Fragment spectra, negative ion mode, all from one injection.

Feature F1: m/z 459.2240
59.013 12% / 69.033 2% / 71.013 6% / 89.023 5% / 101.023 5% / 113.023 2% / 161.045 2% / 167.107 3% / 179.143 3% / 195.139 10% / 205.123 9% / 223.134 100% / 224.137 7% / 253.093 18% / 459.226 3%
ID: C22H35O10-; most likely C22H36O10 as [M-H]-. No structure assigned. Estimated probability 0.86. Collision energy 27.5.

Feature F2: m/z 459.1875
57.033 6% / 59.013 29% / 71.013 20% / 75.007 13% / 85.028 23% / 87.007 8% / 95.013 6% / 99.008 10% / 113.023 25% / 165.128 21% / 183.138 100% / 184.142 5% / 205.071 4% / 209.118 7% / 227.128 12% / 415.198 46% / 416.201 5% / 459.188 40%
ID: Neutral losses: CO2 to 415.198. Ion formula probably C21H31O11-. This spectrum alone may not be enough to confirm it. Estimated probability 0.57. Collision energy 27.5.

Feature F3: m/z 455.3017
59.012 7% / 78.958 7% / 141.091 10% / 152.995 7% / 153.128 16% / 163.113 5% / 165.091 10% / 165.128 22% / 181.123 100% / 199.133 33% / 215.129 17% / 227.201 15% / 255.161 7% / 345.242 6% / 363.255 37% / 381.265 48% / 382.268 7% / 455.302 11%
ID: Fragments: 381.265 C22H37O5-, 363.255 C22H35O4-, 199.133 C11H19O3-, 181.123 C11H17O2-. Ion formula probably C25H43O7-. Estimated probability 0.65. Collision energy 27.5.

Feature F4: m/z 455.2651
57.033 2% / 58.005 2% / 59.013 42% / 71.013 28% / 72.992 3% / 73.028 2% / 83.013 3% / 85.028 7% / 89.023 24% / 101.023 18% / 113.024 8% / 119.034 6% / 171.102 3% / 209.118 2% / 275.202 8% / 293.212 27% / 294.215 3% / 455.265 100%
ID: Neutral losses: C6H10O5 to 293.212, C6H12O6 to 275.202. No confident formula. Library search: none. Collision energy 27.5.

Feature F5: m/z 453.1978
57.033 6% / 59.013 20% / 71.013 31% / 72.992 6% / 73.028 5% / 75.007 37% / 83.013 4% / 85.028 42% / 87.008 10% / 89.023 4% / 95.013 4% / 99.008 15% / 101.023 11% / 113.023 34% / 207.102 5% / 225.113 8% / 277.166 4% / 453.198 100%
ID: Assigned ions: 277.166 C13H25O6-, 225.113 C12H17O4-. C19H33O12-; most likely C19H34O12 as [M-H]-. No structure assigned. Collision energy 27.5.

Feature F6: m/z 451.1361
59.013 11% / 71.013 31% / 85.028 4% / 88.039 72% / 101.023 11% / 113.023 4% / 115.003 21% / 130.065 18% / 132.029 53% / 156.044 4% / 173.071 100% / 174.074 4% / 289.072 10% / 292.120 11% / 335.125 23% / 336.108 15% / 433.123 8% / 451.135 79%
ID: No confident formula. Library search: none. Collision energy 27.5.

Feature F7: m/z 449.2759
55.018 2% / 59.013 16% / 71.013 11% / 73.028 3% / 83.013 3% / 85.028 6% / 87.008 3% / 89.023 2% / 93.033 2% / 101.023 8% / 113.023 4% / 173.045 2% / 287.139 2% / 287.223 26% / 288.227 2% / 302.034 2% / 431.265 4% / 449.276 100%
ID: Neutral losses: H2O to 431.265, C6H10O5 to 287.223. No confident formula. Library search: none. Collision energy 27.5.

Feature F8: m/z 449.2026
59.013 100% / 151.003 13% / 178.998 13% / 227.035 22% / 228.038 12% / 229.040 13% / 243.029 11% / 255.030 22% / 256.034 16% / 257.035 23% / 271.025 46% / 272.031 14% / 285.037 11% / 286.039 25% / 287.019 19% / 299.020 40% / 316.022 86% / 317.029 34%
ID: Assigned ions: 243.029 C13H7O5-, 227.035 C13H7O4-. Ion formula probably C20H33O11-. Some main peaks are unassigned, so the spectrum may be mixed. Collision energy 27.5.

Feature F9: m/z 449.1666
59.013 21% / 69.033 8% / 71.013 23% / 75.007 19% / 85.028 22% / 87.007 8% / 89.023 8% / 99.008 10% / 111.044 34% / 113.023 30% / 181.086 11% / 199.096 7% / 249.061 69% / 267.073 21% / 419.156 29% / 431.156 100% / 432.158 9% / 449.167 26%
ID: Neutral losses: H2O to 431.156, CH2O to 419.156. Formula candidates: C21H26FN4O4S-, score 0.11. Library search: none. Collision energy 27.5.

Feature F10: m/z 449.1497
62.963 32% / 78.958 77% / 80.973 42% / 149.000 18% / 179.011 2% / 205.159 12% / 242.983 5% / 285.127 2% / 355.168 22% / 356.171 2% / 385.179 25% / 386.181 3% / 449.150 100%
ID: Peaks explained: 355.168 C18H28O5P-, 149.000 C4H6O4P-. C19H31O8P2-; most likely C19H32O8P2 as [M-H]-. No structure assigned. Collision energy 27.5.

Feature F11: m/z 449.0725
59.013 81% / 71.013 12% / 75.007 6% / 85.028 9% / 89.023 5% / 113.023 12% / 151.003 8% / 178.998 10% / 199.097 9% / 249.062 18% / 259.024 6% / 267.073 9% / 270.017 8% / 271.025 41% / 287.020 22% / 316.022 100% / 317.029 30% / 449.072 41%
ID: Neutral losses: C6H10O5 to 287.020. [M-H]- of C20H18O12; probably Myricetin-3-O-xyloside, O=c1c(OC2OCC(O)C(O)C2O)c(-c2cc(O)c(O)c(O)c2)oc2cc(O)cc(O)c12 or a near isomer. Class: Flavonoids. Estimated probability 0.85. Collision energy 27.5.
Structure candidates for C20H18O12 [M-H]-, most likely first: Betmidin, O=c1c(OC2OC(CO)C(O)C2O)c(-c2cc(O)c(O)c(O)c2)oc2cc(O)cc(O)c12 (0.20); Myricetin-3-O-xyloside, O=c1c(OC2OCC(O)C(O)C2O)c(-c2cc(O)c(O)c(O)c2)oc2cc(O)cc(O)c12 (0.13); not listed (0.67)

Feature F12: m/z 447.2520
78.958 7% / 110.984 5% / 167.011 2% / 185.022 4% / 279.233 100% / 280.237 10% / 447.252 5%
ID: Tentatively CCCCCC=CCC=CCCCCCCCC(=O)OCC(O)COP(=O)(O)OC or a related isomer (C22H41O7P, [M-H]-). Class: Glycerophospholipids. Estimated probability 0.55. Collision energy 27.5.
Structure candidates for C22H41O7P [M-H]-, most likely first: CCCCCC=CCC=CCCCCCCCC(=O)OCC(O)COP(=O)(O)OC (0.55); CCCCCC=CCC=CCCCCCCCC(=O)OC(CO)COP(=O)(O)OC (in silico) (0.06); not listed (0.39)

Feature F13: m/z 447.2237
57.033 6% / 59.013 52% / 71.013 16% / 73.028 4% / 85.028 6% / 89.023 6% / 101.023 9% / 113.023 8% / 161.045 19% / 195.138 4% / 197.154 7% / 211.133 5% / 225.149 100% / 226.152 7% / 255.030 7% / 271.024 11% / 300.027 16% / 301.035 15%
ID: C21H35O10-; most likely C19H32O8 as [M+CH3COO]-. No structure assigned. Estimated probability 0.82. Collision energy 27.5.

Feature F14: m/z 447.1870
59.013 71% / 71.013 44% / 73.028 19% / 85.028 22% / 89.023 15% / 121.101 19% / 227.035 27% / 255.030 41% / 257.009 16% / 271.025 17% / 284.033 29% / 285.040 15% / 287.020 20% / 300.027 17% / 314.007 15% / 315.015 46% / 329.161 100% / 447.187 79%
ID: Fragments: 329.161 C16H25O7-, 227.035 C13H7O4-. Ion formula probably C20H31O11-. Collision energy 27.5.

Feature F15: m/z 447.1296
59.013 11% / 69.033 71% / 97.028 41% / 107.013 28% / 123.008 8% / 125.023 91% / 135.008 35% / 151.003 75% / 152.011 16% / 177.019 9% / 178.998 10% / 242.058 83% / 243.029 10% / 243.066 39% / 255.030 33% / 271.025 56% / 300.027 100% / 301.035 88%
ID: Ion formula probably C22H23O10-. This spectrum alone may not be enough to confirm it. Estimated probability 0.54. Collision energy 27.5.

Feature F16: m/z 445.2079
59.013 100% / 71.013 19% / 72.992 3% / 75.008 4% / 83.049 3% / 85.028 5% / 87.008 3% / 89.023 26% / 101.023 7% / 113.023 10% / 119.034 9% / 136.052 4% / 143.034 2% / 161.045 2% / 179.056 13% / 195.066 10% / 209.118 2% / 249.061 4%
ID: Ion formula probably C21H33O10-. This spectrum alone may not be enough to confirm it. Collision energy 27.5.

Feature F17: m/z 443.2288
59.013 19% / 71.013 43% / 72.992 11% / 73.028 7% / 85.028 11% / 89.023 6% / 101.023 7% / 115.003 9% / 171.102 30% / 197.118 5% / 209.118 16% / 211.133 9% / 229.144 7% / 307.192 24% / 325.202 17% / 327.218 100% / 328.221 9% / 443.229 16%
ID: Formula candidates: C23H31N4O5-, score 0.09. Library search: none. Collision energy 27.5.

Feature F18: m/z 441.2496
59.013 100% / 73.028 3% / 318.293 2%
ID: Ion formula probably C23H37O8-. Collision energy 27.5.

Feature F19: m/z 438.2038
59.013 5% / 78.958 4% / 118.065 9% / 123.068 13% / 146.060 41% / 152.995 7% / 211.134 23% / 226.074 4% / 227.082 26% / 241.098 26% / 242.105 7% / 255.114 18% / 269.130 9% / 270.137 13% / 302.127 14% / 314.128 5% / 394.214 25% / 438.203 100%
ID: Neutral losses: CO2 to 394.214. Main product ions: 241.098 C14H13N2O2-, 227.082 C13H11N2O2-. Ion formula probably C24H28N3O5-. Estimated probability 0.63. Collision energy 27.5.

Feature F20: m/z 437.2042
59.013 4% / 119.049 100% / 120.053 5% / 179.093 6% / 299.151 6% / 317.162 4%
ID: Ion formula probably C20H29N4O7-. Estimated probability 0.78. Collision energy 27.5.

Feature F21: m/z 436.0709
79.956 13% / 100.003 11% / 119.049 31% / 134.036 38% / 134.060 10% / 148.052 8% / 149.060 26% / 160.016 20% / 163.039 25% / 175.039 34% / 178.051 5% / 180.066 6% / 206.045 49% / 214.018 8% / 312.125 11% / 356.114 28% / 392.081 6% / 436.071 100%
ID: Neutral losses: CO2 to 392.081, SO3 to 356.114. No confident formula. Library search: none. Collision energy 27.5.

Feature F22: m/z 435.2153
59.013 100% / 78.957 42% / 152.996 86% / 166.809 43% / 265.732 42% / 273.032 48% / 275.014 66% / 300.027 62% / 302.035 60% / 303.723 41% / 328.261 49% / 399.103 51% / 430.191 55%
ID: Ion formula probably C20H36O8P-. Some main peaks are unassigned, so the spectrum may be mixed. Collision energy 27.5.

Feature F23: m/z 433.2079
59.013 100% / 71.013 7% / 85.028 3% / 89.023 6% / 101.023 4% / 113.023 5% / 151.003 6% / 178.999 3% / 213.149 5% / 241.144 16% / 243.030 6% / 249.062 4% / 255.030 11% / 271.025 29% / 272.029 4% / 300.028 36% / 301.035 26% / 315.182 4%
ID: Main product ions: 315.182 C16H27O6-, 241.144 C13H21O4-. Ion formula C20H33O10-; adduct and structure open. Collision energy 27.5.

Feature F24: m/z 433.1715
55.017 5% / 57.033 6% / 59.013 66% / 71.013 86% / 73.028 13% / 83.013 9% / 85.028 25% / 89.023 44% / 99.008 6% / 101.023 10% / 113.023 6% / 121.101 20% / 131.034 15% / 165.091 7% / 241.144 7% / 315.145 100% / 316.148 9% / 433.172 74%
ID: Main product ions: 315.145 C15H23O7-, 165.091 C10H13O2-. C19H29O11-; most likely C19H30O11 as [M-H]-. No structure assigned. Collision energy 27.5.

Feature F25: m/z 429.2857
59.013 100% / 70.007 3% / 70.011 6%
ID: Ion formula probably C23H41O7-. Collision energy 27.5.

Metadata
Source given for the study: Albizia julibrissin
Acquired on: Q Exactive
Data set: Reference metabolome of Albizia julibrissin, several tissues, redundant spectra removed
